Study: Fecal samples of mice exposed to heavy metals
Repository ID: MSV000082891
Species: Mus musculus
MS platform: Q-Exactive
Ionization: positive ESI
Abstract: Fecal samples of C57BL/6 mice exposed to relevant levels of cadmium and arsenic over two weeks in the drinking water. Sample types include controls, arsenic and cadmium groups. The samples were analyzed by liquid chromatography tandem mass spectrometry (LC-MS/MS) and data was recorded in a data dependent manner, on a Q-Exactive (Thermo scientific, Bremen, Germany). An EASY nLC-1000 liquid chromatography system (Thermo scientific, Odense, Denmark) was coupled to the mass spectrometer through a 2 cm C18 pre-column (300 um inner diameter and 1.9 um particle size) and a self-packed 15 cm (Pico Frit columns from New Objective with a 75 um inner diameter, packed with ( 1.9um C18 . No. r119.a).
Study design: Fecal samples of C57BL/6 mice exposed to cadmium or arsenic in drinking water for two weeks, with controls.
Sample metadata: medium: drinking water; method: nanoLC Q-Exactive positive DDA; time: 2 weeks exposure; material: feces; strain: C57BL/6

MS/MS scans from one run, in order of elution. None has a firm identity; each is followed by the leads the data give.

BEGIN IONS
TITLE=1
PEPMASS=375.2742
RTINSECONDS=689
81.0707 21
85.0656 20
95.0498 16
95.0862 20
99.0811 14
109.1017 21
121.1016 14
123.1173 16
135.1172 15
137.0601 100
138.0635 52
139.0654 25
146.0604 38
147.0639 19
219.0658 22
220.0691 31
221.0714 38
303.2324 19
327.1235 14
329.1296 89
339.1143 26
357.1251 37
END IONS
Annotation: Tentative composition C20H39O6+. Much of the strong signal is not assigned to this ion.

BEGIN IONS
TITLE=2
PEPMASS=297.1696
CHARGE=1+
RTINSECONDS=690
81.0706 9 C6H9+
85.0656 5 C5H9O+
87.0448 65 C4H7O2+
95.0862 8 C7H11+
105.0342 9 C7H5O+
107.0861 8 C8H11+
109.0653 100 C7H9O+
115.0395 41 C5H7O3+
121.1016 5 C9H13+
123.0809 9 C8H11O+
135.0807 6 C9H11O+
147.1173 8 C11H15+
165.0915 12 C10H13O2+
165.1278 29 C11H17O+
177.0916 5 C11H13O2+
193.0858 17
205.0866 5
215.1435 6 C15H19O+ (CH6O4 lost)
223.0966 18 C12H15O4+ (C4H10O lost)
233.1540 15 C15H21O2+ (CH2O2 + H2O lost)
261.1495 25 C16H21O3+ (2 H2O lost)
279.1610 13 C16H23O4+ (H2O lost)
END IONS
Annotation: Tentative composition C16H25O5+. A better scan would help confirm this.

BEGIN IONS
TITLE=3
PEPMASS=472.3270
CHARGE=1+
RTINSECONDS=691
60.0817 22 C3H10N+
67.0552 4 C5H7+
81.0707 7 C6H9+
85.0291 100 C4H5O2+
86.0971 5 C5H12N+
93.0705 4
95.0862 10 C7H11+
107.0860 4 C8H11+
109.1017 7 C8H13+
121.1017 9 C9H13+
123.1173 4
133.1017 6 C10H13+
135.1172 5 C10H15+
144.1022 9 C7H14NO2+
145.0499 18 C6H9O4+
146.0607 4 C9H8NO+
147.1171 4 C11H15+
239.1799 4
251.2011 4 C16H27O2+
275.2013 12
377.2328 4
472.3284 64 precursor
END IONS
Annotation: Ion C25H46NO7+, likely [M+H]+ of C25H45NO7; structure open. Class: Fatty Acyls.
